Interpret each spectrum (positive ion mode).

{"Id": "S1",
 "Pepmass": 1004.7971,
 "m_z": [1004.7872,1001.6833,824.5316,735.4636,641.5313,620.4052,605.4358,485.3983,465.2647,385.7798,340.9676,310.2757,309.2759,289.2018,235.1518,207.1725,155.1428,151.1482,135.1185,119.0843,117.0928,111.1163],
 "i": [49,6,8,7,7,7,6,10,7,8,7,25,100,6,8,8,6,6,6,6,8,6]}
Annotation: Fragments with one fitting formula: 155.1428 C10H19O+, 151.1482 C11H19+, 111.1163 C8H15+. Retention 12.4 min.

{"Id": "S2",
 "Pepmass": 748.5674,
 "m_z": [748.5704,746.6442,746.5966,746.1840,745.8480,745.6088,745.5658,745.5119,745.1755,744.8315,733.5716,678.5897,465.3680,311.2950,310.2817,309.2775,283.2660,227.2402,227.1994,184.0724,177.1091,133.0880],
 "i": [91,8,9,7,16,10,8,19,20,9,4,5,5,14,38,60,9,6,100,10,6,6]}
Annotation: Probably HexCer 36:2;O2, C42H79NO8, as [M+Na]+. Another ion of the same compound would help confirm this. Retention 11.3 min.
Fragment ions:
m/z 748.5704 C42H79NNaO8+ precursor
m/z 311.2950 C20H39O2+
m/z 309.2775 C20H37O2+
m/z 227.1994 C14H27O2+

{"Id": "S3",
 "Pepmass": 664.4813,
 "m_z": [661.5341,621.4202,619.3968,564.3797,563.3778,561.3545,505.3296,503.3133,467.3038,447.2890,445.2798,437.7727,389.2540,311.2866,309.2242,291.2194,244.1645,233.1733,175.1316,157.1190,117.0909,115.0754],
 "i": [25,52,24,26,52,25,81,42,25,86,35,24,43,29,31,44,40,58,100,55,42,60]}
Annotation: Fragments with one fitting formula: 117.0909 C6H13O2+, 115.0754 C6H11O2+. Retention 12.1 min.

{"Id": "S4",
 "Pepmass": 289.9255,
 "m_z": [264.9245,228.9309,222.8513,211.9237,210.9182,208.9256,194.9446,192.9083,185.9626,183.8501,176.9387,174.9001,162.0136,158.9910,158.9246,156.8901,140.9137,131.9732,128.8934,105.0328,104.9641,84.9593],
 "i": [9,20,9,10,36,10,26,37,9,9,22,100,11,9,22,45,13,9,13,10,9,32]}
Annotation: Likely inorganic or metal-containing ion. Retention 13.5 min.

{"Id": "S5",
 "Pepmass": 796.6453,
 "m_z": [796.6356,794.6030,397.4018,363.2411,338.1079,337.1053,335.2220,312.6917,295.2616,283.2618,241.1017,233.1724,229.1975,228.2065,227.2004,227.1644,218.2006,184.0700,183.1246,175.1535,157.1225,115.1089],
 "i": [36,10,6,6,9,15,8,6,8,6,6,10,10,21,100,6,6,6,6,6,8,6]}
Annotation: Fragments with one fitting formula: 157.1225 C9H17O2+. Retention 11.0 min.

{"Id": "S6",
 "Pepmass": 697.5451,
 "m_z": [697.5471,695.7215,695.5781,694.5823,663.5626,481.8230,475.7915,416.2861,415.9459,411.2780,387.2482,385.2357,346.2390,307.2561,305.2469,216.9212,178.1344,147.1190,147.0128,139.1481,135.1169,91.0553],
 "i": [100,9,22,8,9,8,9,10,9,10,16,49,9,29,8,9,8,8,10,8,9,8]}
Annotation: Fragments with one fitting formula: 139.1481 C10H19+, 135.1169 C10H15+. Retention 12.9 min.

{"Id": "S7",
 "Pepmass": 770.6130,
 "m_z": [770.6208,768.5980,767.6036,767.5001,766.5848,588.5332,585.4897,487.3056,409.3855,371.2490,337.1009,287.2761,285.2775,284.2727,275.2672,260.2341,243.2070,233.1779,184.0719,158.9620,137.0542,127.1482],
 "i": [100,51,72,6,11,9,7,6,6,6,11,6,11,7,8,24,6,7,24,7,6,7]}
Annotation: Fragments with one fitting formula: 127.1482 C9H19+. Retention 11.1 min.

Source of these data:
Species: Homo sapiens
Mass spectrometer: maXis
Study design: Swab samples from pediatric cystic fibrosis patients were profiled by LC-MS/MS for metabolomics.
Clinical group: pediatric cystic fibrosis
Method: maXis LC-MS/MS
Title: Pediatric CF samples
